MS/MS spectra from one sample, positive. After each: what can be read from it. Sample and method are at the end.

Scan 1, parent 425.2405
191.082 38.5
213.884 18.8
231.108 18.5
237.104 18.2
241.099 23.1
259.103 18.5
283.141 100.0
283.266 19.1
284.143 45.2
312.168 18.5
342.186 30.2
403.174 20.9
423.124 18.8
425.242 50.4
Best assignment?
Ion formula probably C25H33N2O4+. This scan alone may not settle the call. RT = 266 s.
Assigned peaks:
- 191.082 = C10H11N2O2+
- 237.104 = C15H13N2O+
- 241.099 = C14H13N2O2+
- 283.141 = C17H19N2O2+
- 342.186 = C24H24NO+
- 425.242 = C25H33N2O4+ precursor

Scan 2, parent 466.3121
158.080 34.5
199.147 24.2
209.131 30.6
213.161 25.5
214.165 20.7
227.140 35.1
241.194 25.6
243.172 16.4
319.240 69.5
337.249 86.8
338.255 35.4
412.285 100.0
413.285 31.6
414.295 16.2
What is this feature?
Likely glycocholic acid, CC(CCC(=O)NCC(=O)O)C1CCC2C3C(O)CC4CC(O)CCC4(C)C3CC(O)C12C (C26H43NO6, [M+H]+). RT = 280 s.
Possible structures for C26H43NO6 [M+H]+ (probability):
- glycocholic acid, CC(CCC(=O)NCC(=O)O)C1CCC2C3C(O)CC4CC(O)CCC4(C)C3CC(O)C12C (0.77)
- CC(CCC(=O)NCC(=O)O)C1CCC2C3(O)CCC4CC(O)CCC4(C)C3CC(O)C12C (0.08)
- other (0.15)
Assigned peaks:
- 158.080 = C7H12NO3+ from *C(C)CCC(=O)NCC(=O)O
- 199.147 = C15H19+
- 209.131 = C16H17+
- 213.161 = C16H21+
- 227.140 = C16H19O+
- 241.194 = C18H25+
- 243.172 = C17H23O+
- 319.240 = C24H31+
- 337.249 = C24H33O+
- 412.285 = C26H38NO3+
- 413.285 = C23H41O6+

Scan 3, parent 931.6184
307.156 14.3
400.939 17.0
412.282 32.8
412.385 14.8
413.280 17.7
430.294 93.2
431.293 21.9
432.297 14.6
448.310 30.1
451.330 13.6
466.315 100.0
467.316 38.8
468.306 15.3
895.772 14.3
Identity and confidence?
Ion formula probably C52H87N2O12+. RT = 281 s.
Assigned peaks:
- 412.282 = C26H38NO3+
- 430.294 = C26H40NO4+
- 466.315 = C26H44NO6+
- 468.306 = C29H42NO4+

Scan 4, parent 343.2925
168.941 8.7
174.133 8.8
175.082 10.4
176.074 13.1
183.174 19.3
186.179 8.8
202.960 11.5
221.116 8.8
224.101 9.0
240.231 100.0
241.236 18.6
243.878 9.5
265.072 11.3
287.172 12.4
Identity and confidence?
Ion formula probably C19H39N2O3+. RT = 303 s.
Assigned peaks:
- 183.174 = C12H23O+
- 240.231 = C15H30NO+

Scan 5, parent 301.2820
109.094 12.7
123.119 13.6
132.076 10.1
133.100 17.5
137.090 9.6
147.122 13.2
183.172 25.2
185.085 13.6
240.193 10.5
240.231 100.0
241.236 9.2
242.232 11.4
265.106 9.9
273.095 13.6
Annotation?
Ion formula probably C17H37N2O2+. This scan alone may not settle the call. RT = 305 s.
Possible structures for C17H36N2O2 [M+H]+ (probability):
- lauramidopropyl dimethylamine oxide, CCCCCCCCCCCC(=O)NCCC[N+](C)(C)[O-] (0.37)
- other (0.63)
Assigned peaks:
- 133.100 = C10H13+
- 183.172 = C12H23O+
- 240.231 = C15H30NO+

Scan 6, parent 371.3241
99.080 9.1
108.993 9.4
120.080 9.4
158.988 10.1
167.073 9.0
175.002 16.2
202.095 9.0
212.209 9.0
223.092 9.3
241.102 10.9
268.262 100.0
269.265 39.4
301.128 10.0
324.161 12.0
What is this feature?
Ion formula probably C21H43N2O3+. This scan alone may not settle the call. RT = 336 s.
Assigned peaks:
- 99.080 = C6H11O+
- 120.080 = C8H10N+
- 268.262 = C17H34NO+

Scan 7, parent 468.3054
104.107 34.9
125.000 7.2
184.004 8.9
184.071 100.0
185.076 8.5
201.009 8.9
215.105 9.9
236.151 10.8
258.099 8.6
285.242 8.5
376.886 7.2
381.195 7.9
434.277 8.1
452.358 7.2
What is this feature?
Ion formula probably C22H47NO7P+. RT = 342 s.
Assigned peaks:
- 104.107 = C5H14NO+
- 125.000 = C2H6O4P+
- 184.071 = C5H15NO4P+
- 285.242 = C17H33O3+

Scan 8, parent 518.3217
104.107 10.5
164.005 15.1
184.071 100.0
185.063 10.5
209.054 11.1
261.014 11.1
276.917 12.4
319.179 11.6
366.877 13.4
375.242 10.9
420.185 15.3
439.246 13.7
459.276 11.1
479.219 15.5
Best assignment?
Likely formula C26H48NO7P ([M+H]+, ion C26H49NO7P+). This scan alone may not settle the call. RT = 347 s.
Assigned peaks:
- 104.107 = C5H14NO+
- 184.071 = C5H15NO4P+
- 261.014 = C9H10O7P+

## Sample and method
Species named by the depositors: Scleractinia
Acquired on: maXis
Preparation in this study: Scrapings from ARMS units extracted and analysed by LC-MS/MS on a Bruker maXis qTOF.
Method: maXis qTOF LC-MS
Setting: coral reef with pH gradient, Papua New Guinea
Material: ARMS unit scrapings
Dataset: Papua New Guinea pH gradient ARMS
